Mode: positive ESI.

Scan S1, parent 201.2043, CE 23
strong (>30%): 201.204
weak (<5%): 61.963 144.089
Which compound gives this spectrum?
Ion formula probably C12H26NO+. What was isolated is the M+1 isotope of that ion. Elutes at 3.2 min.

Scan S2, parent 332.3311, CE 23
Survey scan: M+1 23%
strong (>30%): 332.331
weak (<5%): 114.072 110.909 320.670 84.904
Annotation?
Ion formula probably C23H42N+. Elutes at 3.0 min.

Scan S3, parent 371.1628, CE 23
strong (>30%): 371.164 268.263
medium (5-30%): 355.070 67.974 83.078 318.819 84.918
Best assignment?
Reads as siloxane background ion. This scan alone may not settle the call. Confidence 0.93. The spectrum may be mixed. Elutes at 3.0 min.

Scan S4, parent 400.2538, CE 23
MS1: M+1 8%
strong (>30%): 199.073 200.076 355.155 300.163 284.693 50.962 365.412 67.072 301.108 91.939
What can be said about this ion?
Ion formula C18H40O7P+; adduct and structure open. What was isolated is the M+1 isotope of that ion. Elutes at 3.2 min.

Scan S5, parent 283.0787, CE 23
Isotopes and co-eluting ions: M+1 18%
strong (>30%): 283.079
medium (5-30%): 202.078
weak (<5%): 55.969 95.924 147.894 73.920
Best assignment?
Formula candidates: C17H15O2S+ 0.16. Elutes at 3.1 min.

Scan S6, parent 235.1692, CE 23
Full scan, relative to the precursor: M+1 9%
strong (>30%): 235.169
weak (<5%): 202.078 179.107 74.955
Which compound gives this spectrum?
Ion formula probably C15H23O2+. This scan alone may not settle the call. Elutes at 3.1 min.

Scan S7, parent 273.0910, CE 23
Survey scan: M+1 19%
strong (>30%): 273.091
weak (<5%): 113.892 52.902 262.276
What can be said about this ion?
Ion formula probably C19H13O2+. This scan alone may not settle the call. Elutes at 3.0 min.

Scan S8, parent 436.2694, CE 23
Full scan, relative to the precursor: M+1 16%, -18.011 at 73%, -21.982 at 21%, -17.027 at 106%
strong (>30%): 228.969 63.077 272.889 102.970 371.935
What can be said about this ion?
Ion formula probably C24H38NO6+. This ion alone may not settle the call. Some main peaks are unassigned, so the spectrum may be mixed. Elutes at 3.2 min.

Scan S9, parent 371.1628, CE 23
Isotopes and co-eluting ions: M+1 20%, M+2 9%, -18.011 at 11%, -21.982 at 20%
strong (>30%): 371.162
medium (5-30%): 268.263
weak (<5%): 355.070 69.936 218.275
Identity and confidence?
Reads as siloxane background ion. This scan alone may not settle the call. Confidence 0.93. Elutes at 3.2 min.

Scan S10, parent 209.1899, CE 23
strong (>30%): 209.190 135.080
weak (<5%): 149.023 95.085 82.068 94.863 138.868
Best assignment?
Ion formula C14H25O+; adduct and structure open. This scan alone may not settle the call. The spectrum may be mixed. Elutes at 3.2 min.

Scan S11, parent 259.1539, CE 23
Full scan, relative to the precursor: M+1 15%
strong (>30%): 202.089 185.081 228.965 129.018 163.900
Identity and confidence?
Ion formula C13H23O5+; adduct and structure open. This scan alone may not settle the call. Elutes at 3.1 min.

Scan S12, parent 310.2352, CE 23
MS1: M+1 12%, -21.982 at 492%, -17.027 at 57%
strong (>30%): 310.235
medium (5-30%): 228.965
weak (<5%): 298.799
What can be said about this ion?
Ion formula C16H33NNaO3+; adduct and structure open. This ion alone may not settle the call. Elutes at 3.1 min.

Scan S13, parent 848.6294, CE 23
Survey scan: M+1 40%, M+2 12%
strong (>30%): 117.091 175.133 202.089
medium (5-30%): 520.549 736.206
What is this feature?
Likely CC(O)COC(C)COC(C)COC(C)COC(C)COC(C)COC(C)COC(C)COC(C)COC(C)COC(C)COC(C)COC(C)COC(C)CO (C42H86O15, [M+NH4]+). This scan alone may not settle the call. Confidence 0.73. Elutes at 3.1 min.
Annotated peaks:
  117.091 C6H13O2+
  175.133 C9H19O3+
Structure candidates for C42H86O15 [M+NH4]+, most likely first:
  CC(O)COC(C)COC(C)COC(C)COC(C)COC(C)COC(C)COC(C)COC(C)COC(C)COC(C)COC(C)COC(C)COC(C)CO: 0.73
  none of these: 0.27

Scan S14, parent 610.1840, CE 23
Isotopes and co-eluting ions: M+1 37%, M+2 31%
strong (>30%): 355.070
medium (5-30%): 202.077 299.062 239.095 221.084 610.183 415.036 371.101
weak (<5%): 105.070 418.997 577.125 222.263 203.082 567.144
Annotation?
Reads as siloxane background ion. Confidence 0.95. Elutes at 3.1 min.

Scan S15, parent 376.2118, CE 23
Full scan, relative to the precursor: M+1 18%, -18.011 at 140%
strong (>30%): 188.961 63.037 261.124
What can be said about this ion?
Ion formula probably C21H30NO5+. This ion alone may not settle the call. Some main peaks are unassigned, so the spectrum may be mixed. Elutes at 3.0 min.

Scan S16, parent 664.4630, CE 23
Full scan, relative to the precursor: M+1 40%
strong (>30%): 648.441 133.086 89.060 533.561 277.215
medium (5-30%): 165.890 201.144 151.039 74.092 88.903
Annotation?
Ion formula probably C34H66NO11+. Elutes at 3.2 min.

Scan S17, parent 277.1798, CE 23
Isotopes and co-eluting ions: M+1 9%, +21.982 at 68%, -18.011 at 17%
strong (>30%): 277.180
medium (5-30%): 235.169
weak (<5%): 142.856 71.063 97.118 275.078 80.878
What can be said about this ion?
Ion formula probably C17H25O3+. This scan alone may not settle the call. Elutes at 3.2 min.

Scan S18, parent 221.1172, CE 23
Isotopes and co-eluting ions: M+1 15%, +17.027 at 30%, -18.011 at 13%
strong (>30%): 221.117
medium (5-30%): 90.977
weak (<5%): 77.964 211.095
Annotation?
Ion formula probably C13H17O3+. This scan alone may not settle the call. Elutes at 3.2 min.

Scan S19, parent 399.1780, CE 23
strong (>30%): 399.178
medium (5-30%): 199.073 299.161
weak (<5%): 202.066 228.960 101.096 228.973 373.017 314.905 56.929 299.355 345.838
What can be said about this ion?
Ion formula probably C21H28NaO6+. This scan alone may not settle the call. Confidence 0.84. The spectrum may be mixed. Elutes at 3.2 min.
Annotated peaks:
  101.096 C6H13O+
  199.073 C11H12NaO2+
  299.161 C17H24NaO3+
  399.178 C21H28NaO6+ precursor

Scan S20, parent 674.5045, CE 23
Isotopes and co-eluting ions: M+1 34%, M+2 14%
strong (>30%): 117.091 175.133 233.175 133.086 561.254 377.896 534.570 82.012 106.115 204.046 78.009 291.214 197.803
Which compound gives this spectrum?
Ion formula C33H72NO12+; adduct and structure open. This scan alone may not settle the call. Elutes at 3.0 min.

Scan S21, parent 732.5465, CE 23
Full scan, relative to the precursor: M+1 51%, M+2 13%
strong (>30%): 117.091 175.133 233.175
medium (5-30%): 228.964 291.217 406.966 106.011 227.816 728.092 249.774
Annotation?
Likely PPG (12), CC(O)COC(C)COC(C)COC(C)COC(C)COC(C)COC(C)COC(C)COC(C)COC(C)COC(C)COC(C)CO (C36H74O13, [M+NH4]+). Confidence 0.83. Elutes at 3.0 min.
Annotated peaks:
  117.091 C6H13O2+
  175.133 C9H19O3+
  233.175 C12H25O4+
  291.217 C15H31O5+
Structure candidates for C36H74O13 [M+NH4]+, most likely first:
  PPG (12), CC(O)COC(C)COC(C)COC(C)COC(C)COC(C)COC(C)COC(C)COC(C)COC(C)COC(C)COC(C)CO: 0.83
  none of these: 0.17

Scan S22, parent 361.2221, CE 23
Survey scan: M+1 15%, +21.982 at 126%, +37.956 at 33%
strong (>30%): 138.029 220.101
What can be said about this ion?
Ion formula probably C18H33O7+. This scan alone may not settle the call. Elutes at 3.2 min.

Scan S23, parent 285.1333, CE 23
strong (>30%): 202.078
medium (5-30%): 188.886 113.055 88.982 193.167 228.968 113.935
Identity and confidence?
Ion formula C14H21O6+; adduct and structure open. This scan alone may not settle the call. The spectrum may be mixed. Elutes at 3.1 min.

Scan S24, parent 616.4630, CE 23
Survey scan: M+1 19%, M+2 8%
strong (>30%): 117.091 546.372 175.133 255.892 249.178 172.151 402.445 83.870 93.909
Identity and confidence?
Ion formula C30H66NO11+; adduct and structure open. This scan alone may not settle the call. Some main peaks are unassigned, so the spectrum may be mixed. Elutes at 3.0 min.

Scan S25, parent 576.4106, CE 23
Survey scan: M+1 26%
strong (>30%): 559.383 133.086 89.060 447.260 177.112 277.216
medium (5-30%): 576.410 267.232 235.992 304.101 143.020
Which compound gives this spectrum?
Likely Anapoe-X-114, CC(C)(C)CC(C)(C)c1ccc(OCCOCCOCCOCCOCCOCCOCCOCCO)cc1 (C30H54O9, [M+NH4]+). Likely class: Benzene and substituted derivatives. Confidence 0.71. Elutes at 3.2 min.
Annotated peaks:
  89.060 C4H9O2+ (*CCOCCO)
  133.086 C6H13O3+ (*CCOCCOCCO)
  143.020 C2H7O7+
  177.112 C8H17O4+ (*CCOCCOCCOCCO)
  267.232 C17H31O2+
  277.216 C18H29O2+ (*CCOCCOc1ccc(C(C)(C)CC(C)(C)C)cc1)
  447.260 C22H39O9+ (*c1ccc(OCCOCCOCCOCCOCCOCCOCCOCCO)cc1)
  559.383 C30H55O9+
  576.410 C30H58NO9+ precursor
Structure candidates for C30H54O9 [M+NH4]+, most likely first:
  Anapoe-X-114, CC(C)(C)CC(C)(C)c1ccc(OCCOCCOCCOCCOCCOCCOCCOCCO)cc1: 0.71
  CCCCCCCCc1ccc(OCCOCCOCCOCCOCCOCCOCCOCCO)cc1: 0.05
  none of these: 0.24

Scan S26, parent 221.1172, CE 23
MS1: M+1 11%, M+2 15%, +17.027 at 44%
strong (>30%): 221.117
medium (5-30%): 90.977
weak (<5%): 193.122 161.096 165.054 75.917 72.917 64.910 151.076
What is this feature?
Ion formula probably C13H17O3+. This scan alone may not settle the call. Elutes at 3.0 min.

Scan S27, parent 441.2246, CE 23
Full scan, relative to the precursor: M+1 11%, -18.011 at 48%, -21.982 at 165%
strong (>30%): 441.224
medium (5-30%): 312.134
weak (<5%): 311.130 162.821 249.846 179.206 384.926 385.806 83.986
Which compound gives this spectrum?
Ion formula probably C24H34NaO6+. This scan alone may not settle the call. Elutes at 3.0 min.

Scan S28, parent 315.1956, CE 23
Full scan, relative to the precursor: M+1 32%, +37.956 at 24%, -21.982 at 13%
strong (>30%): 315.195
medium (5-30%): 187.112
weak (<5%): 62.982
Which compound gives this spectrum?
Tentatively CC(C)c1ccc2c(c1)C(=O)CC1C(C)(C(=O)O)CCCC21C (C20H26O3, [M+H]+). This scan alone may not settle the call. Confidence 0.52. Elutes at 3.1 min.
Annotated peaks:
  187.112 C13H15O+
  315.195 C20H27O3+ precursor
Structure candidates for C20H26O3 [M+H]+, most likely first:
  CC(C)c1ccc2c(c1)C(=O)CC1C(C)(C(=O)O)CCCC21C: 0.52
  CCc1c(C)ccc2c1C(=O)CC1C(C)(C(=O)O)CCCC21C: 0.04
  CC(C)c1cc2c(cc1O)C1(C)CCCC3(C)C(=O)OC(C2)C31: 0.03
  none of these: 0.41

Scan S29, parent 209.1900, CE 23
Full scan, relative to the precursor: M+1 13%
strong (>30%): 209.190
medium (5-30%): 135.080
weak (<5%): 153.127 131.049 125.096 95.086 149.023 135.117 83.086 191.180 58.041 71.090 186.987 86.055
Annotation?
Ion formula probably C14H25O+. This scan alone may not settle the call. Elutes at 3.0 min.

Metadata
Sample origin: Homo sapiens
Acquired on: Thermo Orbitrap Exploris 240
Preparation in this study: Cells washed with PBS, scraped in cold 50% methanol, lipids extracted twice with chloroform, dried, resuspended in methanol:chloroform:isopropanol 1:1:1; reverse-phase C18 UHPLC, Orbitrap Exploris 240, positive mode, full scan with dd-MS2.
Material: cultured fibroblast cells
Strain: HFF-hTERT fibroblasts
Treatment: HCMV infection (TB40/E-GFP)
Time: 72 hours post infection
Dataset: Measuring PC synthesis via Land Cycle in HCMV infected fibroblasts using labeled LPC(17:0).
